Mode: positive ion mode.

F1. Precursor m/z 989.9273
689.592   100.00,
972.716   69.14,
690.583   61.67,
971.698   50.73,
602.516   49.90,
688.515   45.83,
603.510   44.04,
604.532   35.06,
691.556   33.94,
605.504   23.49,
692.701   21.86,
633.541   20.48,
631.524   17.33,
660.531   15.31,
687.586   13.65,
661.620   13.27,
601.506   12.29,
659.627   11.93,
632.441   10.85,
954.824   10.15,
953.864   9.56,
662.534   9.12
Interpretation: Best ion formula, uncertain: C63H122NO6+. What was isolated is the M+1 isotope of that ion. Retention time: 1618 s.

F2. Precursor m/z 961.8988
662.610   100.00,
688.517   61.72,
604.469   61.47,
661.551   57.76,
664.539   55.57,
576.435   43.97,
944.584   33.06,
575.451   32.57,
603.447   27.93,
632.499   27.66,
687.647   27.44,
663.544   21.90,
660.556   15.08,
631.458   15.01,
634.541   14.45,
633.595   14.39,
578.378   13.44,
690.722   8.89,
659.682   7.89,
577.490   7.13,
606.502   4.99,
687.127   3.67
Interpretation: Best ion formula, uncertain: C61H118NO6+. What was isolated is the M+1 isotope of that ion. Retention time: 1655 s.

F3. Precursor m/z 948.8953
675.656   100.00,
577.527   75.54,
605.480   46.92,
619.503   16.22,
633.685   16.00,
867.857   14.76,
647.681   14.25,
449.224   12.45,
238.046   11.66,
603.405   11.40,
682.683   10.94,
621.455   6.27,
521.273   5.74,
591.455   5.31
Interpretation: Ion formula C60H118NO6+; adduct and structure open. Retention time: 1661 s.

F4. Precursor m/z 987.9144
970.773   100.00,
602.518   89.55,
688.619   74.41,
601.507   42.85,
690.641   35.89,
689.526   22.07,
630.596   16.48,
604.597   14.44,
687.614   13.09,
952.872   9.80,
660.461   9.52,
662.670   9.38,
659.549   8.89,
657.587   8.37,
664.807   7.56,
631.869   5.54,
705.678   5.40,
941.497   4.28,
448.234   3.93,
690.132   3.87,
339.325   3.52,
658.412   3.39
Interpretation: Best ion formula, uncertain: C63H120NO6+. What was isolated is the M+1 isotope of that ion. Confidence 0.65. Retention time: 1657 s.

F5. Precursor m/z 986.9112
601.542   100.00 <C36H73O6+>,
689.632   82.28,
687.588   76.42 <C44H79O5+>,
969.580   58.40,
970.115   26.29,
320.142   11.74,
689.054   8.06,
629.690   7.68 <C45H89+>,
649.779   6.99,
951.769   6.54,
603.684   6.48 <C43H87+>,
943.497   6.18,
747.818   3.54,
661.636   3.47,
631.455   2.89
Interpretation: Best ion formula, uncertain: C63H120NO6+. Confidence 0.79. Retention time: 1656 s.

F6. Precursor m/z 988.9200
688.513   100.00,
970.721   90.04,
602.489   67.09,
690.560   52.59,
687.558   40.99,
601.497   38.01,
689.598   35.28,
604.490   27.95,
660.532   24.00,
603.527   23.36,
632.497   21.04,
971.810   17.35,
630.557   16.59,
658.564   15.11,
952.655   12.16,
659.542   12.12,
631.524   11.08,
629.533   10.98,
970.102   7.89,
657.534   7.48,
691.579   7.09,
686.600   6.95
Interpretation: Best ion formula, uncertain: C63H122NO6+. Much of the strong signal is not assigned to this ion. Retention time: 1604 s.

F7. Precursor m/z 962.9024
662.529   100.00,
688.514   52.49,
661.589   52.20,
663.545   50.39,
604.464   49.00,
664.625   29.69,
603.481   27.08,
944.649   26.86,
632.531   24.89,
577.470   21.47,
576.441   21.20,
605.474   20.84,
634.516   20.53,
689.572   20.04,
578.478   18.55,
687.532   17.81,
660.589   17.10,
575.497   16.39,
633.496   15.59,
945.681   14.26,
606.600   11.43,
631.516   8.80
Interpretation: Best ion formula, uncertain: C61H118NO6+. What was isolated is the M+2 isotope of that ion. Retention time: 1603 s.

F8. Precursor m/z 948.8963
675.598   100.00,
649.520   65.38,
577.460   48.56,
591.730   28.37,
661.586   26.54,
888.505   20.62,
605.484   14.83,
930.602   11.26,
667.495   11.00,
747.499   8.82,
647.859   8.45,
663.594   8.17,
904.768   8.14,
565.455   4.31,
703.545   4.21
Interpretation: Best ion formula, uncertain: C60H118NO6+. A better scan would help confirm this. Much of the strong signal is not assigned to this ion. Retention time: 1649 s.

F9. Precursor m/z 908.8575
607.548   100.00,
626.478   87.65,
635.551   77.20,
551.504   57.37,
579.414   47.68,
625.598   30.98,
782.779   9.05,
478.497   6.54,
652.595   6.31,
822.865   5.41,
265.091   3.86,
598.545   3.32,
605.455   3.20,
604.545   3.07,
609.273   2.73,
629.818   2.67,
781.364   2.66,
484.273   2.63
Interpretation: Best ion formula, uncertain: C57H114NO6+. Much of the strong signal is not assigned to this ion. Retention time: 1662 s.

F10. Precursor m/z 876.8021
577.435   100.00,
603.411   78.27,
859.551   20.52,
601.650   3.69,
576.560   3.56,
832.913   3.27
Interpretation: Best ion formula, uncertain: C55H106NO6+. Much of the strong signal is not assigned to this ion. Retention time: 1667 s.

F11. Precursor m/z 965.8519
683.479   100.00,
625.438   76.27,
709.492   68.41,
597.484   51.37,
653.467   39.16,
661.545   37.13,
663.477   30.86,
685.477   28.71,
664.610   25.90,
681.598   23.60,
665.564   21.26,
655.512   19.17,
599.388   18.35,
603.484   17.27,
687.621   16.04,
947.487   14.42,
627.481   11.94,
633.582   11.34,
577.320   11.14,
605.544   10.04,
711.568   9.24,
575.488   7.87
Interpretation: Best ion formula, uncertain: C63H113O6+. Much of the strong signal is not assigned to this ion. Retention time: 1631 s.

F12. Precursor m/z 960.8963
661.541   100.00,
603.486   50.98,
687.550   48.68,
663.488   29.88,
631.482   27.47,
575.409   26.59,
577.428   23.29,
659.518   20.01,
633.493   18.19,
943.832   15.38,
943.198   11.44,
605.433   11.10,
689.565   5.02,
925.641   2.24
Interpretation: Best ion formula, uncertain: C61H118NO6+. A better scan would help confirm this. Much of the strong signal is not assigned to this ion. Retention time: 1618 s.

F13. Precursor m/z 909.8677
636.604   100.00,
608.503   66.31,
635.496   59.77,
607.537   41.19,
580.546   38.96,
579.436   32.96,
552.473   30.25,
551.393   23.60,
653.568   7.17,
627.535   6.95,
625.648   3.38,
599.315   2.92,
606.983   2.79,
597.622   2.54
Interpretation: Best ion formula, uncertain: C57H114NO6+. What was isolated is the M+1 isotope of that ion. Retention time: 1639 s.

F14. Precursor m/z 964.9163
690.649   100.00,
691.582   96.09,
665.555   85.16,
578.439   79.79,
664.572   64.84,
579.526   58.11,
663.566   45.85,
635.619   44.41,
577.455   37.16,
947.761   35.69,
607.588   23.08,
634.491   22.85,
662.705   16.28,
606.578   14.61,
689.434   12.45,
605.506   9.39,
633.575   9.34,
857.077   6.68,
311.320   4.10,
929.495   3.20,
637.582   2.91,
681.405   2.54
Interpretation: Best ion formula, uncertain: C61H120NO6+. What was isolated is the M+2 isotope of that ion. Retention time: 1673 s.

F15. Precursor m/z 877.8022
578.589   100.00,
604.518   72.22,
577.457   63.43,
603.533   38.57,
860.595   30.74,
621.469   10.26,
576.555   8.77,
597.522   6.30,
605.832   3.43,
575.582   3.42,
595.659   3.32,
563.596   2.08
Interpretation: Best ion formula, uncertain: C55H106NO6+. What was isolated is the M+1 isotope of that ion. Retention time: 1636 s.

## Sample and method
Species: Mus musculus
Instrument: LTQ-FT Thermo Scientific
Study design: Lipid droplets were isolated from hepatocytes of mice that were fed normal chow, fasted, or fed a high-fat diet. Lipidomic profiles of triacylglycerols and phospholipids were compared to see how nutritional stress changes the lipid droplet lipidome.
Genotype: wild type
Material: hepatocyte lipid droplets
Method: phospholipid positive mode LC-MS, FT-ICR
Treatment: fed normal chow diet
Project: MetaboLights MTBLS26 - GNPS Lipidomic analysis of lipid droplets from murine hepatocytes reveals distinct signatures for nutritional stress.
Tags: murine
